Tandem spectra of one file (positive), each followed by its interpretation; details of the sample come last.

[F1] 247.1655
90.974 5
124.086 100 C6H10N3+ loss of C6H9N3
125.088 16
163.905 11
189.114 9 C10H13N4+ loss of C2H6N2
206.134 21
211.145 10
Annotation?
Ion formula C12H19N6+; adduct and structure open. This scan alone may not settle the call. Estimated probability 0.92. RT = 9.9 min

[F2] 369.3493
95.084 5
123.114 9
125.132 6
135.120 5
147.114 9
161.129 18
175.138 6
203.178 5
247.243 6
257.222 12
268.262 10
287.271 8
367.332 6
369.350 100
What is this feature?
Best ion formula, uncertain: C27H45+. RT = 9.6 min

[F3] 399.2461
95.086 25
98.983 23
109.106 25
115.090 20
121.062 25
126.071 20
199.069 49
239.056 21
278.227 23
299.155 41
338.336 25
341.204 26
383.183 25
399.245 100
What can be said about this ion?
Best ion formula, uncertain: C18H36N2NaO6+. RT = 9.5 min

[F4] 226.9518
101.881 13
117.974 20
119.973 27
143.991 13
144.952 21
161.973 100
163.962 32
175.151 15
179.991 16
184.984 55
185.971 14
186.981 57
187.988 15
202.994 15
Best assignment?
Reads as inorganic or metal-containing ion. This scan alone may not settle the call. Estimated probability 0.78. RT = 10.0 min

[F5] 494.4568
98.985 7
113.063 6
226.217 100 C14H28NO+
227.221 20
240.234 9 C15H30NO+
244.193 6 C13H26NO3+
244.228 35 C14H30NO2+
254.249 27 C16H32NO+
254.895 6
272.262 7
308.191 6
405.347 6
489.817 10
494.456 6 C31H60NO3+ (precursor)
Annotation?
Best ion formula, uncertain: C31H60NO3+. This scan alone may not settle the call. Estimated probability 0.79. RT = 9.5 min

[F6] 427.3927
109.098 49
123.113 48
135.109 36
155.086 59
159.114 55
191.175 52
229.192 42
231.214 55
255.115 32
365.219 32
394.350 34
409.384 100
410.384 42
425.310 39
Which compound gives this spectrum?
Neutral losses: H2O to 409.384. By mass alone: 155.086 C12H11+. Formula: undetermined. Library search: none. RT = 9.6 min

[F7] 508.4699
95.090 4
226.217 100 C14H28NO+
227.223 18
244.225 50
245.233 9
254.249 11 C16H32NO+
255.255 4
256.260 4
282.284 7
308.293 7 C20H38NO+
309.299 3
326.316 3
327.310 3
508.469 13 C32H62NO3+ (precursor)
What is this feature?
Best ion formula, uncertain: C32H62NO3+. Estimated probability 0.64. RT = 9.7 min.
Possible structures for C32H61NO3 [M+H]+ (probability): 10% CCCCCCCCC=CCCCCCCCC(=O)OCCNC(=O)CCCCCCCCCCC (in silico); 90% none of these

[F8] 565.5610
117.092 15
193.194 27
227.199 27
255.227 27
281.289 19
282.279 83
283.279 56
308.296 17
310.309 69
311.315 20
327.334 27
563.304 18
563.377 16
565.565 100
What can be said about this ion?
Ion formula C36H73N2O2+; adduct and structure open. This scan alone may not settle the call. RT = 9.7 min

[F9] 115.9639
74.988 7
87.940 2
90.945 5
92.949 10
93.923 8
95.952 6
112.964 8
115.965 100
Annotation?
Reads as inorganic or metal-containing ion. This scan alone may not settle the call. Estimated probability 0.72. RT = 10.0 min

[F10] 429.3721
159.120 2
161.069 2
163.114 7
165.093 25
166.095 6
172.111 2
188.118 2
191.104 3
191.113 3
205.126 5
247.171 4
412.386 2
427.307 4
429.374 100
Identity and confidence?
Best ion formula, uncertain: C29H49O2+. RT = 9.7 min

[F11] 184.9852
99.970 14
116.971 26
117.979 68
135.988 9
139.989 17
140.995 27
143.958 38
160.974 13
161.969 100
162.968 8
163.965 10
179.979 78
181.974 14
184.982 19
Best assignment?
Reads as inorganic or metal-containing ion. Estimated probability 0.80. RT = 10.0 min

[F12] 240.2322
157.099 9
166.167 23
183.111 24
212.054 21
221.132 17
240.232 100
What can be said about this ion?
Best ion formula, uncertain: C15H30NO+. RT = 9.7 min

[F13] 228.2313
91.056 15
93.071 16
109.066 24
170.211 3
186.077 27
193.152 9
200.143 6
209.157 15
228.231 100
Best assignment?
Best ion formula, uncertain: C14H30NO+. This scan alone may not settle the call. RT = 9.5 min

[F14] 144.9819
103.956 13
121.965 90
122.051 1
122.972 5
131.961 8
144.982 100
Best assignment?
Best ion formula, uncertain: C5H2N2NaS+. This scan alone may not settle the call. Some main peaks are unassigned, so the spectrum may be mixed. RT = 9.5 min

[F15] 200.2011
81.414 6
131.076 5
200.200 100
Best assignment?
Ion formula C12H26NO+; adduct and structure open. This scan alone may not settle the call. RT = 9.8 min

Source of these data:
Sample origin: Homo sapiens
Instrument: maXis
Preparation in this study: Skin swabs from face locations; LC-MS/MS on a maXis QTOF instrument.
This injection: time: day 14, 24 hours after use; material: facial skin swab; treatment: Colgate facial cleanser
Title: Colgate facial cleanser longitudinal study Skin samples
Tags: Facial cleanser, skin, temporal
